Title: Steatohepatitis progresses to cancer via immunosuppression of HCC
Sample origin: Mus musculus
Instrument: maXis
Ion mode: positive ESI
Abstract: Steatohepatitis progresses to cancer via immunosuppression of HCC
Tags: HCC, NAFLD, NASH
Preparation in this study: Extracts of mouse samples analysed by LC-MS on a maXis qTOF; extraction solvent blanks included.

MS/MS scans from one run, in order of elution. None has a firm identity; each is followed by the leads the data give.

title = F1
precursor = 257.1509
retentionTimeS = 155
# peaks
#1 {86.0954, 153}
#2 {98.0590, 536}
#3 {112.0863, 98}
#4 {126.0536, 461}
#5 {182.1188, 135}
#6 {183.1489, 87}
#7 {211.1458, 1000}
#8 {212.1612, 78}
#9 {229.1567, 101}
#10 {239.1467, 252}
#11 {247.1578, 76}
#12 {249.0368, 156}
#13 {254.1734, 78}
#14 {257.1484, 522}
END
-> The ion is C12H21N2O4+. This scan alone may not settle the call.

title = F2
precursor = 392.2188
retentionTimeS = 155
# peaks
#1 {86.0954, 175}
#2 {104.0519, 85}
#3 {120.0790, 114}
#4 {136.0756, 428} (C8H10NO+)
#5 {137.0776, 85}
#6 {201.1251, 116}
#7 {226.1541, 75} (C11H20N3O2+)
#8 {229.1212, 83} (C13H15N3O+•)
#9 {229.1553, 572} (C11H21N2O3+)
#10 {233.1280, 84} (C13H17N2O2+)
#11 {261.0918, 99}
#12 {261.1222, 144}
#13 {390.2401, 74}
#14 {392.2185, 1000} (precursor)
END
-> C20H30N3O5+; most likely C20H29N3O5 as [M+H]+. No structure assigned. Confidence 0.83.
Ranked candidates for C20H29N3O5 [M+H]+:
- 31% Tyr-Pro-Ile, CCC(C)C(NC(=O)C1CCCN1C(=O)C(N)Cc1ccc(O)cc1)C(=O)O
- 19% Tyr-Pro-Leu, CC(C)CC(NC(=O)C1CCCN1C(=O)C(N)Cc1ccc(O)cc1)C(=O)O
- 5% CC(C)C(NC(=O)C1CCCCN1C(=O)C(N)Cc1ccc(O)cc1)C(=O)O
- 45% other

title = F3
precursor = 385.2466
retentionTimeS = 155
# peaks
#1 {86.0948, 232}
#2 {110.0721, 70} (C5H8N3+)
#3 {116.0687, 73}
#4 {120.0807, 77} (C8H10N+)
#5 {129.1035, 101}
#6 {143.1189, 100} (C7H15N2O+)
#7 {215.1390, 1000} (C10H19N2O3+)
#8 {216.1459, 98}
#9 {229.1559, 975} (C11H21N2O3+)
#10 {230.1595, 94}
#11 {270.1841, 88}
#12 {383.2319, 108}
#13 {383.7239, 83}
#14 {385.2482, 304} (precursor)
END
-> C18H33N4O5+; most likely C18H32N4O5 as [M+H]+. No structure assigned. Confidence 0.88.

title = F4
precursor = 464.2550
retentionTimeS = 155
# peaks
#1 {86.0955, 375}
#2 {120.0811, 489} (C8H10N+)
#3 {136.0746, 209}
#4 {189.1246, 214}
#5 {205.1017, 509} (C16H13+)
#6 {261.1499, 146} (C16H21O3+)
#7 {276.1398, 251} (C19H18NO+)
#8 {361.2240, 189} (C22H30N2NaO+)
#9 {389.2185, 396} (C23H30N2NaO2+)
#10 {390.2222, 140}
#11 {410.2268, 191}
#12 {461.7598, 148}
#13 {462.2343, 142}
#14 {464.2553, 1000} (precursor)
END
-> Tentative composition C25H35N3NaO4+. Another ion of the same compound would help confirm this. Confidence 0.77.

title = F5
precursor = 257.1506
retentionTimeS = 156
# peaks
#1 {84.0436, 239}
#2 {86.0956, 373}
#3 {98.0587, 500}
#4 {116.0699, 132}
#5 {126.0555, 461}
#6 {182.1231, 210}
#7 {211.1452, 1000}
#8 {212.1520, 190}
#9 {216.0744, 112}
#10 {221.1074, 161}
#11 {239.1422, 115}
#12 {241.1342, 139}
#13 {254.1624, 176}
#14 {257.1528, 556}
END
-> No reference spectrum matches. No confident formula. Mass differences fit CH2O2 to 211.1452. Low-mass fragments fit 126.0555 C6H8NO2+, 116.0699 C5H10NO2+.

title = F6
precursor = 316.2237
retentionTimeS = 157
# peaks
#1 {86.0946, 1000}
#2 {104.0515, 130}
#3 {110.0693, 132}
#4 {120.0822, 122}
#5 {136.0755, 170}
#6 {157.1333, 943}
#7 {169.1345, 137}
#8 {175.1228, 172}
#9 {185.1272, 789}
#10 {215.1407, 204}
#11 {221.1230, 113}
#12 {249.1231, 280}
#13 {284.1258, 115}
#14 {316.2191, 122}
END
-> Tentative composition C15H30N3O4+. This scan alone may not settle the call.

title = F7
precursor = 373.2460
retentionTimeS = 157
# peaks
#1 {84.0435, 297}
#2 {86.0946, 1000}
#3 {110.0704, 183}
#4 {120.0801, 332} (C8H10N+)
#5 {132.1008, 229}
#6 {175.1193, 201} (C6H15N4O2+)
#7 {196.1459, 284}
#8 {197.1291, 611} (C10H17N2O2+)
#9 {214.1550, 231} (C10H20N3O2+)
#10 {215.1384, 222} (C10H19N2O3+)
#11 {224.1413, 271} (C13H20O3+•)
#12 {242.1476, 318}
#13 {355.2310, 458}
#14 {373.2465, 615} (precursor)
END
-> Tentative composition C17H33N4O5+. This scan alone may not settle the call. Confidence 0.85.
Ranked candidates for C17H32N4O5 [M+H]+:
- 5% Leu-Gln-Leu, CC(C)CC(N)C(=O)NC(CCC(N)=O)C(=O)NC(CC(C)C)C(=O)O
- 5% Ile-Gln-Ile, CCC(C)C(N)C(=O)NC(CCC(N)=O)C(=O)NC(C(=O)O)C(C)CC
- 4% Gln-Ile-Leu, CCC(C)C(NC(=O)C(N)CCC(N)=O)C(=O)NC(CC(C)C)C(=O)O
- 4% Leu-Gln-Ile, CCC(C)C(NC(=O)C(CCC(N)=O)NC(=O)C(N)CC(C)C)C(=O)O
- 4% Ile-Gln-Leu, CCC(C)C(N)C(=O)NC(CCC(N)=O)C(=O)NC(CC(C)C)C(=O)O
- 78% other

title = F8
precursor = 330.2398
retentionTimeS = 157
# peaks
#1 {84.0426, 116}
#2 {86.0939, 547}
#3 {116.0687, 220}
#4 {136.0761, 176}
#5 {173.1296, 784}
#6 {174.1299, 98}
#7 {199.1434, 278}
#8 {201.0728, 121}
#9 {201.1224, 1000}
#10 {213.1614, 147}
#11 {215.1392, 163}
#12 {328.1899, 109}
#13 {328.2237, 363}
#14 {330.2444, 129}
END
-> The ion is C16H32N3O4+. This scan alone may not settle the call.

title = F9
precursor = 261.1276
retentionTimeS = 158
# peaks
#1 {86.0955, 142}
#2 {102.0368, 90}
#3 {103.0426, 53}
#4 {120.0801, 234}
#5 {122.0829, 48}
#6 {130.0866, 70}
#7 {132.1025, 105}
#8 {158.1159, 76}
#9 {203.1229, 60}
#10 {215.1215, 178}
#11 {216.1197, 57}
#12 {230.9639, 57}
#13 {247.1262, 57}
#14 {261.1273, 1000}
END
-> Tentative composition C11H21N2O3S+.

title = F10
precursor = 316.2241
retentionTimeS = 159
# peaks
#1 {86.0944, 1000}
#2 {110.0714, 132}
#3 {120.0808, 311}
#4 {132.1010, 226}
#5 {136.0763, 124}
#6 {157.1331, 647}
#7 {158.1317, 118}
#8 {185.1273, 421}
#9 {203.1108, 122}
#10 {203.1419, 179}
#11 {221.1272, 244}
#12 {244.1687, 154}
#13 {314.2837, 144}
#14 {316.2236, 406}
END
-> Tentative composition C15H30N3O4+. This scan alone may not settle the call.

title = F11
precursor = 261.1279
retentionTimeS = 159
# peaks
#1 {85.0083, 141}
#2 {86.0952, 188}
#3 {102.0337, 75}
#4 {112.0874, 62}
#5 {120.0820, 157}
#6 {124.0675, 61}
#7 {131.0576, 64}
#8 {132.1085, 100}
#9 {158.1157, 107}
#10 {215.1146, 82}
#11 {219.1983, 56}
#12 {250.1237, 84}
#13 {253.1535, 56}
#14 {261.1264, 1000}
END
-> Tentative composition C11H21N2O3S+. This scan alone may not settle the call.

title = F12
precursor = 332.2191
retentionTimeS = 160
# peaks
#1 {86.0952, 285}
#2 {116.0690, 41}
#3 {120.0816, 85} (C8H10N+)
#4 {128.1068, 55} (C7H14NO+)
#5 {132.1010, 177}
#6 {173.1296, 1000} (C8H17N2O2+)
#7 {174.1332, 65}
#8 {201.1237, 779} (C9H17N2O3+)
#9 {202.1274, 121}
#10 {215.1396, 38}
#11 {245.1036, 98}
#12 {245.1857, 56} (C12H25N2O3+)
#13 {321.1785, 35}
#14 {332.2202, 233} (precursor)
END
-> C15H30N3O5+; most likely C15H29N3O5 as [M+H]+. No structure assigned. This scan alone may not settle the call. Confidence 0.93.
Ranked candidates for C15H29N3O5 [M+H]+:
- 10% Ile-Ser-Ile, CCC(C)C(N)C(=O)NC(CO)C(=O)NC(C(=O)O)C(C)CC
- 5% Leu-Ser-Leu, CC(C)CC(N)C(=O)NC(CO)C(=O)NC(CC(C)C)C(=O)O
- 4% Ile-Ser-Leu, CCC(C)C(N)C(=O)NC(CO)C(=O)NC(CC(C)C)C(=O)O
- 4% Leu-Ser-Ile, CCC(C)C(NC(=O)C(CO)NC(=O)C(N)CC(C)C)C(=O)O
- 77% other

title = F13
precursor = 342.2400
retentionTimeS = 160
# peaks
#1 {86.0950, 202}
#2 {87.0976, 38}
#3 {116.0685, 103}
#4 {120.0659, 37}
#5 {183.1481, 62}
#6 {186.1266, 37}
#7 {199.1446, 41} (C10H19N2O2+)
#8 {199.1831, 47}
#9 {211.1425, 147}
#10 {227.1799, 109}
#11 {229.1557, 1000} (C11H21N2O3+)
#12 {230.1573, 154}
#13 {340.1735, 54}
#14 {342.2398, 943} (precursor)
END
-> C17H32N3O4+; most likely C17H31N3O4 as [M+H]+. No structure assigned. This scan alone may not settle the call. Confidence 0.88.
Ranked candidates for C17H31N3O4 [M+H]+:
- 31% diprotin A, CCC(C)C(N)C(=O)N1CCCC1C(=O)NC(C(=O)O)C(C)CC
- 4% Ile-Pro-Leu, CCC(C)C(N)C(=O)N1CCCC1C(=O)NC(CC(C)C)C(=O)O
- 4% Leu-Pro-Ile, CCC(C)C(NC(=O)C1CCCN1C(=O)C(N)CC(C)C)C(=O)O
- 61% other

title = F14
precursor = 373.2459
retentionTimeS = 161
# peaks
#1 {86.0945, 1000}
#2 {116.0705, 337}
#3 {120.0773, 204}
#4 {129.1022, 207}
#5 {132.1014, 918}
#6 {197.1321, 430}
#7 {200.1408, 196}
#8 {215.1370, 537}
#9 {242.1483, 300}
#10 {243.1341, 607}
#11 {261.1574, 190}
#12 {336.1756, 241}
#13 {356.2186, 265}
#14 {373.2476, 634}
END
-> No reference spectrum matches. No confident formula. Mass differences fit NH3 to 356.2186. Low-mass fragments fit 116.0705 C5H10NO2+.

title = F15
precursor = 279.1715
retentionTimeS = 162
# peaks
#1 {86.0955, 528}
#2 {87.0973, 36}
#3 {120.0809, 945} (C8H10N+)
#4 {121.0872, 54}
#5 {132.0812, 34}
#6 {133.0938, 32}
#7 {166.0801, 37}
#8 {201.1217, 29}
#9 {233.1663, 67} (C14H21N2O+)
#10 {279.1713, 1000} (precursor)
END
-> [M+H]+ of C15H22N2O3; a weak lead is H-Leu-Phe-OH, CC(C)CC(N)C(=O)NC(Cc1ccccc1)C(=O)O or something close to it. This scan alone may not settle the call. Confidence 0.64.
Ranked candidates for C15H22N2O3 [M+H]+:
- 31% H-Leu-Phe-OH, CC(C)CC(N)C(=O)NC(Cc1ccccc1)C(=O)O
- 7% H-Ile-Phe, CCC(C)C(N)C(=O)NC(Cc1ccccc1)C(=O)O
- 62% other

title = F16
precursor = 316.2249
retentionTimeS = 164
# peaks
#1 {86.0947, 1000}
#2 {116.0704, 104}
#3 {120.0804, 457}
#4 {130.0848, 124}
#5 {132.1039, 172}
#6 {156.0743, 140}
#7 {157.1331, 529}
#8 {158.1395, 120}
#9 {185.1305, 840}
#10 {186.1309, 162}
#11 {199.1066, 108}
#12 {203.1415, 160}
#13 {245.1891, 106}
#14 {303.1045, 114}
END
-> Tentative composition C15H30N3O4+. This scan alone may not settle the call. Much of the strong signal is not assigned to this ion.

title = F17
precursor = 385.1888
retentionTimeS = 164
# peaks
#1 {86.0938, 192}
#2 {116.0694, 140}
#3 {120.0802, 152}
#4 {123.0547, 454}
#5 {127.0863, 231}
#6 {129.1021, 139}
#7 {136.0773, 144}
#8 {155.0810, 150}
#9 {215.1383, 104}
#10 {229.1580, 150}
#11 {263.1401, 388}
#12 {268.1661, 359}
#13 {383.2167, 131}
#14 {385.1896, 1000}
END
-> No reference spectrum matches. Formula candidates: C20H25N4O4+, score 0.17. Low-mass fragments fit 120.0802 C8H10N+. Possible markers: 120.0802 (phenylalanine immonium).

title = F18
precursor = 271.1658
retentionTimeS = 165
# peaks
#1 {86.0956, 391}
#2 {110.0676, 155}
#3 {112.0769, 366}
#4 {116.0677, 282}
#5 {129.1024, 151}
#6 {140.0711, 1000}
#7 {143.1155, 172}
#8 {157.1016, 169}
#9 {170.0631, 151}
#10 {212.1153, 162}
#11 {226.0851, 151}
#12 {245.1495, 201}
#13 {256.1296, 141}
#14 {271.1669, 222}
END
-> Tentative composition C13H23N2O4+. This scan alone may not settle the call.

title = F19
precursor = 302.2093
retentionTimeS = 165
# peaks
#1 {86.0950, 415}
#2 {120.0800, 55} (C8H10N+)
#3 {132.1018, 250} (C6H14NO2+)
#4 {143.1178, 1000} (C7H15N2O+)
#5 {144.1211, 126}
#6 {171.1131, 970} (C8H15N2O2+)
#7 {172.1138, 78}
#8 {193.1413, 99}
#9 {201.1231, 39}
#10 {245.1849, 48}
#11 {284.2044, 32}
#12 {300.2034, 158}
#13 {300.7018, 100}
#14 {302.2070, 247} (precursor)
END
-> Tentative composition C14H28N3O4+. This scan alone may not settle the call. Confidence 0.71.
Ranked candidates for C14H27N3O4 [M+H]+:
- 13% Gly-Leu-Leu, CC(C)CC(NC(=O)C(CC(C)C)NC(=O)CN)C(=O)O
- 7% Gly-Ile-Leu, CCC(C)C(NC(=O)CN)C(=O)NC(CC(C)C)C(=O)O
- 5% Gly-Leu-Ile, CCC(C)C(NC(=O)C(CC(C)C)NC(=O)CN)C(=O)O
- 4% Gly-Ile-Ile, CCC(C)C(NC(=O)C(NC(=O)CN)C(C)CC)C(=O)O
- 4% CC(C)CC(N)C(=O)NCC(=O)NC(CC(C)C)C(=O)O
- 67% other

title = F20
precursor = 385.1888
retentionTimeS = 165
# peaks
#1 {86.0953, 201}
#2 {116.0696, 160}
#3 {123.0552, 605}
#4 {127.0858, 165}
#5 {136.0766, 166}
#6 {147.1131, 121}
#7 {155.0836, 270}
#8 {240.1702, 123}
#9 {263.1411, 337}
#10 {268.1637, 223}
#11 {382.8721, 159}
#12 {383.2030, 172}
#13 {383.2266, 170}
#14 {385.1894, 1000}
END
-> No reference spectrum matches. No confident formula. Low-mass fragments fit 147.1131 C6H15N2O2+, 136.0766 C8H10NO+. Possible markers: 136.0766 (tyrosine immonium).

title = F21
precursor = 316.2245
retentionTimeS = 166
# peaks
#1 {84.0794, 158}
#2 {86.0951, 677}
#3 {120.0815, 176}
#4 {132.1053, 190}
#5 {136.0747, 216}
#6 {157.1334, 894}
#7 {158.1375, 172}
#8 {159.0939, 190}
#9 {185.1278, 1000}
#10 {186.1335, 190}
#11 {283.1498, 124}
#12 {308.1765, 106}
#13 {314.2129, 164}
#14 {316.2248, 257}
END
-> Tentative composition C15H30N3O4+. This scan alone may not settle the call.

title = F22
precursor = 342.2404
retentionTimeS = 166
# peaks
#1 {86.0951, 141}
#2 {116.0699, 32}
#3 {120.0787, 31}
#4 {175.1161, 32}
#5 {183.1510, 115}
#6 {185.1669, 91}
#7 {211.1452, 150} (C11H19N2O2+)
#8 {213.1597, 164} (C11H21N2O2+)
#9 {227.1766, 30}
#10 {229.1557, 1000} (C11H21N2O3+)
#11 {230.1589, 65}
#12 {245.1865, 31}
#13 {340.1896, 31}
#14 {342.2407, 987} (precursor)
END
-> [M+H]+ of C17H31N3O4; a weak lead is diprotin A, CCC(C)C(N)C(=O)N1CCCC1C(=O)NC(C(=O)O)C(C)CC or something close to it. Confidence 0.61.
Ranked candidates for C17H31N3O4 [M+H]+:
- 16% diprotin A, CCC(C)C(N)C(=O)N1CCCC1C(=O)NC(C(=O)O)C(C)CC
- 84% other

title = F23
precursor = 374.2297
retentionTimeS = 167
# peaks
#1 {86.0953, 417}
#2 {116.0706, 122} (C5H10NO2+)
#3 {120.0791, 193}
#4 {132.1028, 215} (C6H14NO2+)
#5 {157.1333, 452} (C8H17N2O+)
#6 {185.1269, 224}
#7 {189.1216, 129}
#8 {197.1305, 172}
#9 {215.1387, 306} (C10H19N2O3+)
#10 {242.1537, 127} (C16H20NO+)
#11 {243.1359, 1000} (C14H17N3O+•)
#12 {244.1357, 185}
#13 {302.2069, 122} (C14H28N3O4+)
#14 {374.2274, 441} (precursor)
END
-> Tentative composition C17H32N3O6+. Confidence 0.59.

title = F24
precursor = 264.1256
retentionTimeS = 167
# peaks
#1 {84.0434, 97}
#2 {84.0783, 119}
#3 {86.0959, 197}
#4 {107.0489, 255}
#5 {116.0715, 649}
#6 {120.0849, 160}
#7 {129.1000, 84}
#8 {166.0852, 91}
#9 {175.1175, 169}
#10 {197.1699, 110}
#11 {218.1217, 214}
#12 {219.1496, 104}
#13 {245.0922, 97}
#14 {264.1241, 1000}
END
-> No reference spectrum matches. No confident formula. Low-mass fragments fit 116.0715 C5H10NO2+, 86.0959 C5H12N+. Possible markers: 86.0959 (leucine or isoleucine immonium).

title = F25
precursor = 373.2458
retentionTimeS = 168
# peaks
#1 {86.0953, 1000}
#2 {110.0701, 438}
#3 {132.1019, 282} (C6H14NO2+)
#4 {143.1191, 218}
#5 {157.1327, 480}
#6 {185.1324, 617} (C14H17+)
#7 {189.1241, 617} (C8H17N2O3+)
#8 {198.0878, 199} (C8H12N3O3+)
#9 {215.1387, 386} (C10H19N2O3+)
#10 {242.1500, 326} (C11H20N3O3+)
#11 {243.1358, 749} (C14H17N3O+•)
#12 {245.1263, 251}
#13 {358.2113, 212}
#14 {373.2470, 741} (precursor)
END
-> C17H33N4O5+; most likely C17H32N4O5 as [M+H]+. No structure assigned. Class: Polypeptides. This scan alone may not settle the call. Confidence 0.91.

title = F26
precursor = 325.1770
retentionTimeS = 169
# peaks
#1 {86.0950, 73}
#2 {120.0815, 131} (C8H10N+)
#3 {124.0763, 165} (C7H10NO+)
#4 {136.0752, 368} (C8H10NO+)
#5 {164.0717, 900} (C9H10NO2+)
#6 {165.0752, 101}
#7 {182.0820, 1000} (C9H12NO3+)
#8 {183.0818, 160}
#9 {195.1357, 44}
#10 {203.1339, 46}
#11 {229.1597, 81}
#12 {305.1503, 61}
#13 {323.1542, 98}
#14 {325.1724, 104} (precursor)
END
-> Tentative composition C16H25N2O5+. Another ion of the same compound would help confirm this. Confidence 0.74.

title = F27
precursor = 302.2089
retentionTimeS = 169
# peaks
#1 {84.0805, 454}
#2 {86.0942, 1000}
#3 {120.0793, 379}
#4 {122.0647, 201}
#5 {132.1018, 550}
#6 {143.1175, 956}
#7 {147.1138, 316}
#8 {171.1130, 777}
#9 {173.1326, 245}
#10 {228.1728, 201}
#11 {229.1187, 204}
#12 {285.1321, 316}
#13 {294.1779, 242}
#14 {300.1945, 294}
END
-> Tentative composition C14H28N3O4+. This scan alone may not settle the call.

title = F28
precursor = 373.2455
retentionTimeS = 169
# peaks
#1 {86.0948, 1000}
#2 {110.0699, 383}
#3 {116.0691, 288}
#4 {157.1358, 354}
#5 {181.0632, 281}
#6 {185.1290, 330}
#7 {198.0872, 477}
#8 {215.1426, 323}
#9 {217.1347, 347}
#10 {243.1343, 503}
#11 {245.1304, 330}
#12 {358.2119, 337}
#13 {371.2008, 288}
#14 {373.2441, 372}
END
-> The ion is C17H33N4O5+. This scan alone may not settle the call.

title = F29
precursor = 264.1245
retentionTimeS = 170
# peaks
#1 {107.0470, 143}
#2 {116.0698, 641} (C5H10NO2+)
#3 {117.0653, 37}
#4 {120.0599, 43}
#5 {120.0783, 45}
#6 {129.0996, 38}
#7 {175.1264, 39}
#8 {181.1302, 37}
#9 {218.1163, 70}
#10 {231.0744, 46}
#11 {242.1875, 37}
#12 {245.1439, 82}
#13 {262.1542, 79}
#14 {264.1241, 1000} (precursor)
END
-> C14H18NO4+; most likely C14H17NO4 as [M+H]+. No structure assigned. This scan alone may not settle the call. Confidence 0.79.
Ranked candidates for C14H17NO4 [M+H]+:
- 6% 1-[2-(2-methoxyphenyl)acetyl]pyrrolidine-2-carboxylic acid, COc1ccccc1CC(=O)N1CCCC1C(=O)O
- 4% O=C(O)C1CCCN1C(=O)CCc1ccc(O)cc1 (in silico)
- 90% other
